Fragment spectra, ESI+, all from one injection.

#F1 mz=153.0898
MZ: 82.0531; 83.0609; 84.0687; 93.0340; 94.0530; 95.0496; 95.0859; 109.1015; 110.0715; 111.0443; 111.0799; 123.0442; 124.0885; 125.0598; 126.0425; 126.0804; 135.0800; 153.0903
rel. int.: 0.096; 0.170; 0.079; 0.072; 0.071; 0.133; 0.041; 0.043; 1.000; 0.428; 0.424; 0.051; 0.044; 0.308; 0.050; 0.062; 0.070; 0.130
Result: Mass differences fit C2H4 to 125.0598, C2H2O to 111.0799. Small ions: 125.0598 C7H9O2+, 123.0442 C7H7O2+, 111.0443 C6H7O2+, 95.0496 C6H7O+, 93.0340 C6H5O+, 83.0609 C4H7N2+. RT 0.2 min.

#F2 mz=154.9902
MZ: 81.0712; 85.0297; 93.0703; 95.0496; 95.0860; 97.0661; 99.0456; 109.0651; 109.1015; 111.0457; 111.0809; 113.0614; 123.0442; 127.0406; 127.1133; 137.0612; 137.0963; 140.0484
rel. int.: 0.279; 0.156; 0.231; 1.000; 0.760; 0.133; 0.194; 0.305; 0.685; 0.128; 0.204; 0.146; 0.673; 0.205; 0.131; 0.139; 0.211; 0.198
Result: Reads as inorganic or metal-containing ion. A better scan would help confirm this. Confidence 0.78. RT 0.2 min.

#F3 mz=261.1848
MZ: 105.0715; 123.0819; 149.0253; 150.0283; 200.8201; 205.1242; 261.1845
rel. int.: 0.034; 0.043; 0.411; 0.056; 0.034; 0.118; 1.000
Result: Ion formula probably C17H25O2+. A better scan would help confirm this. RT 0.2 min.

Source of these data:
Source given for the study: drinking fountain
Instrument: Q Exactive
Preparation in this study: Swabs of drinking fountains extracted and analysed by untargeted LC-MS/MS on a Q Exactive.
Setting: public drinking fountain
Material: drinking fountain swab
Data set: Wide MS Course Human Habitat Group 5
